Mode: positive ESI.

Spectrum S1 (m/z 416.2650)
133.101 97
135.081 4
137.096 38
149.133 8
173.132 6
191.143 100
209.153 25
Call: Ion C21H38NO7+, likely [M+NH4]+ of C21H34O7; structure open. Retention 4.8 min.
Annotated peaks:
- 133.101 C10H13+
- 135.081 C9H11O+
- 137.096 C9H13O+
- 149.133 C11H17+
- 173.132 C13H17+
- 191.143 C13H19O+
- 209.153 C13H21O2+

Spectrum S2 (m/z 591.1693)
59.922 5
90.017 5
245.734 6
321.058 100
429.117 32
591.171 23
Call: Tentative composition C26H32NaO14+. Retention 4.8 min.
Possible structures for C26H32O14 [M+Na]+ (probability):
- Mulberroside A, OCC1OC(Oc2cc(O)cc(C=Cc3ccc(OC4OC(CO)C(O)C(O)C4O)cc3O)c2)C(O)C(O)C1O 0.30
- other 0.70
Annotated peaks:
- 321.058 C13H14NaO8+
- 429.117 C20H22NaO9+
- 591.171 C26H32NaO14+ (precursor)

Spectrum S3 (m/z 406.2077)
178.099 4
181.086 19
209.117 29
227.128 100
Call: [M+NH4]+ of C18H28O9; a weak lead is COc1cc(CCCOC2OC(CO)C(O)C(O)C2O)cc(OC)c1OC or something close to it. Class: Fatty Acyls. Retention 4.5 min.
Possible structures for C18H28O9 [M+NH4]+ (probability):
- COc1cc(CCCOC2OC(CO)C(O)C(O)C2O)cc(OC)c1OC 0.51
- other 0.49
Annotated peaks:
- 181.086 C10H13O3+
- 209.117 C12H17O3+
- 227.128 C12H19O4+

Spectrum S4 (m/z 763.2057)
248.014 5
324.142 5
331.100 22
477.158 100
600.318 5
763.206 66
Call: Ion C33H40NaO19+, likely [M+Na]+ of C33H40O19; structure open. Class: Flavonoids. Retention 4.2 min.
Possible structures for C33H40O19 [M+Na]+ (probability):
- CC1OC(OCC2OC(Oc3c(-c4ccc(O)cc4)oc4cc(O)cc(O)c4c3=O)C(O)C(OC3OC(C)C(O)C(O)C3O)C2O)C(O)C(O)C1O 0.30
- Clitorin, CC1OC(OCC2OC(Oc3c(-c4ccc(O)cc4)oc4cc(O)cc(O)c4c3=O)C(OC3OC(C)C(O)C(O)C3O)C(O)C2O)C(O)C(O)C1O 0.12
- CC1OC(OC2C(CO)OC(Oc3c(-c4ccc(O)cc4)oc4cc(O)cc(O)c4c3=O)C(O)C2OC2OC(C)C(O)C(O)C2O)C(O)C(O)C1O 0.06
- other 0.52
Annotated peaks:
- 331.100 C12H20NaO9+
- 477.158 C18H30NaO13+
- 763.206 C33H40NaO19+ (precursor)

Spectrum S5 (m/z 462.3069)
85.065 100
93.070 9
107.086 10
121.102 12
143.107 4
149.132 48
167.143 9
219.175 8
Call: Ion C23H44NO8+, likely [M+NH4]+ of C23H40O8; structure open. Retention 5.1 min.
Annotated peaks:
- 85.065 C5H9O+
- 93.070 C7H9+
- 107.086 C8H11+
- 121.102 C9H13+
- 143.107 C8H15O2+
- 149.132 C11H17+
- 167.143 C11H19O+
- 219.175 C15H23O+

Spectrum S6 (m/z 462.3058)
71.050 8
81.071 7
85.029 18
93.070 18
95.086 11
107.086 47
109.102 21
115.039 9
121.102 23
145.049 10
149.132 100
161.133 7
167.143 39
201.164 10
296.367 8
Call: Ion C23H44NO8+, likely [M+NH4]+ of C23H40O8; structure open. Retention 4.6 min.
Annotated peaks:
- 71.050 C4H7O+
- 81.071 C6H9+
- 85.029 C4H5O2+
- 93.070 C7H9+
- 95.086 C7H11+
- 107.086 C8H11+
- 109.102 C8H13+
- 115.039 C5H7O3+
- 121.102 C9H13+
- 145.049 C6H9O4+
- 149.132 C11H17+
- 161.133 C12H17+
- 167.143 C11H19O+
- 201.164 C15H21+

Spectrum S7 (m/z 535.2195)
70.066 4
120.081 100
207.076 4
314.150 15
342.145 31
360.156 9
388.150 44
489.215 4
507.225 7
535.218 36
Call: Tentative composition C28H31N4O7+. Retention 5.1 min.
Annotated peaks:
- 70.066 C4H8N+
- 120.081 C8H10N+
- 207.076 C10H11N2O3+
- 314.150 C17H20N3O3+
- 342.145 C18H20N3O4+
- 360.156 C18H22N3O5+
- 388.150 C19H22N3O6+
- 489.215 C27H29N4O5+ (loss of CH2O2)
- 507.225 C27H31N4O6+ (loss of CO)
- 535.218 C28H31N4O7+ (precursor)

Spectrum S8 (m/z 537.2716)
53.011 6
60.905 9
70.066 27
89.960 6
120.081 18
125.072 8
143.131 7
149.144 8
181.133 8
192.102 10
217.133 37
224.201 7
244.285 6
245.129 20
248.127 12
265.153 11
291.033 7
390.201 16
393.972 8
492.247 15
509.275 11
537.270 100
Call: Ion C29H37N4O6+, likely [M+H]+ of C29H36N4O6; structure open. Retention 4.9 min.
Annotated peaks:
- 70.066 C4H8N+
- 120.081 C8H10N+
- 125.072 C6H9N2O+
- 181.133 C10H17N2O+
- 192.102 C11H14NO2+
- 224.201 C14H26NO+
- 245.129 C14H17N2O2+
- 390.201 C20H28N3O5+
- 509.275 C28H37N4O5+ (loss of CO)
- 537.270 C29H37N4O6+ (precursor)

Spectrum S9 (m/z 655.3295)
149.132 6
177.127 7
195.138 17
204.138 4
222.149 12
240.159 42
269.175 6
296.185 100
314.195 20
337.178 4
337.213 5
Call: Tentative composition C33H51O13+. A better scan would help confirm this. Retention 5.0 min.

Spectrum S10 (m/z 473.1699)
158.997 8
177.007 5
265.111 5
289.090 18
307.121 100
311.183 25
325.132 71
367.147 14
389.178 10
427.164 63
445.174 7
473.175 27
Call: Tentative composition C19H29N4O8S+. This ion alone may not settle the call. Retention 4.2 min.
Annotated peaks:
- 289.090 C16H17O3S+
- 427.164 C18H27N4O6S+ (loss of CH2O2)
- 445.174 C18H29N4O7S+ (loss of CO)
- 473.175 C19H29N4O8S+ (precursor)

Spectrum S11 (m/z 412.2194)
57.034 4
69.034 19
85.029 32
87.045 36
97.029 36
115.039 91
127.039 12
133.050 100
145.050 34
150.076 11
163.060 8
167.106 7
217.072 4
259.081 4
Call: [M+NH4]+ of C17H30O10; a weak lead is CC(C)=CCCOC1OC(COC2OCC(O)(CO)C2O)C(O)C(O)C1O or something close to it. Class: Fatty Acyls. Retention 4.3 min.
Annotated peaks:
- 57.034 C3H5O+
- 69.034 C4H5O+
- 85.029 C4H5O2+
- 87.045 C4H7O2+
- 97.029 C5H5O2+
- 115.039 C5H7O3+
- 127.039 C6H7O3+
- 133.050 C5H9O4+
- 145.050 C6H9O4+
- 150.076 C5H12NO4+
- 163.060 C6H11O5+
- 167.106 C10H15O2+
- 217.072 C9H13O6+

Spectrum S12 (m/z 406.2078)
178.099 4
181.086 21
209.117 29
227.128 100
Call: [M+NH4]+ of C18H28O9; a weak lead is COc1cc(CCCOC2OC(CO)C(O)C(O)C2O)cc(OC)c1OC or something close to it. Class: Fatty Acyls. Retention 4.5 min.
Possible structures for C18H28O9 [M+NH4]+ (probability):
- COc1cc(CCCOC2OC(CO)C(O)C(O)C2O)cc(OC)c1OC 0.51
- other 0.49
Annotated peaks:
- 181.086 C10H13O3+
- 209.117 C12H17O3+
- 227.128 C12H19O4+

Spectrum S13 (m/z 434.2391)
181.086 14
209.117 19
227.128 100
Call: Candidate ion formulas, none certain: C20H36NO9+ (score 0.77, explains 87%); C21H40NO4S2+ (score 0.09, explains 87%). Top candidate: [M+NH4]+ of C20H32O9. Under C20H36NO9+: peaks explained: 227.128 C12H19O4+, 209.117 C12H17O3+, 181.086 C10H13O3+. Retention 4.5 min.

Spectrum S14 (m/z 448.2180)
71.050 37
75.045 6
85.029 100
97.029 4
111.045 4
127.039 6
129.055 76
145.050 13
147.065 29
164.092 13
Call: [M+NH4]+ of C20H30O10; a weak lead is CC1OC(OC2C(O)C(CO)OC(OCCc3ccccc3)C2O)C(O)C(O)C1O or something close to it. Class: Organooxygen compounds. Retention 4.3 min.
Possible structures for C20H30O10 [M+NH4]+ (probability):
- 2-Phenylethyl D-rutinoside, CC1OC(OCC2OC(OCCc3ccccc3)C(O)C(O)C2O)C(O)C(O)C1O 0.30
- CC1OC(OC2C(O)C(CO)OC(OCCc3ccccc3)C2O)C(O)C(O)C1O 0.05
- CC1OC(OC2C(OCCc3ccccc3)OC(CO)C(O)C2O)C(O)C(O)C1O 0.04
- other 0.61
Annotated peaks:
- 71.050 C4H7O+
- 75.045 C3H7O2+
- 85.029 C4H5O2+
- 97.029 C5H5O2+
- 111.045 C6H7O2+
- 127.039 C6H7O3+
- 129.055 C6H9O3+
- 145.050 C6H9O4+
- 147.065 C6H11O4+
- 164.092 C6H14NO4+

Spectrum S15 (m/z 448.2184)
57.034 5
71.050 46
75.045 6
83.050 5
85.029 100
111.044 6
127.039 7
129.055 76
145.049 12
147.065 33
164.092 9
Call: [M+NH4]+ of C20H30O10; a weak lead is CC1OC(OC2C(O)C(CO)OC(OCCc3ccccc3)C2O)C(O)C(O)C1O or something close to it. Class: Organooxygen compounds. Retention 4.3 min.
Possible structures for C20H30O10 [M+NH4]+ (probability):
- 2-Phenylethyl D-rutinoside, CC1OC(OCC2OC(OCCc3ccccc3)C(O)C(O)C2O)C(O)C(O)C1O 0.30
- CC1OC(OC2C(O)C(CO)OC(OCCc3ccccc3)C2O)C(O)C(O)C1O 0.05
- CC1OC(OC2C(OCCc3ccccc3)OC(CO)C(O)C2O)C(O)C(O)C1O 0.04
- other 0.61
Annotated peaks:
- 57.034 C3H5O+
- 71.050 C4H7O+
- 75.045 C3H7O2+
- 83.050 C5H7O+
- 85.029 C4H5O2+
- 111.044 C6H7O2+
- 127.039 C6H7O3+
- 129.055 C6H9O3+
- 145.049 C6H9O4+
- 147.065 C6H11O4+
- 164.092 C6H14NO4+

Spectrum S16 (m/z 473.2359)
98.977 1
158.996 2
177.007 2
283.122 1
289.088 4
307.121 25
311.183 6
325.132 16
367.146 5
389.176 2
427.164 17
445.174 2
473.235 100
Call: Composition C21H38NaO10+; not identified further. A better scan would help confirm this. Retention 4.2 min.

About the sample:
Source: Manihot esculenta
MS platform: Orbitrap Fusion
Sample: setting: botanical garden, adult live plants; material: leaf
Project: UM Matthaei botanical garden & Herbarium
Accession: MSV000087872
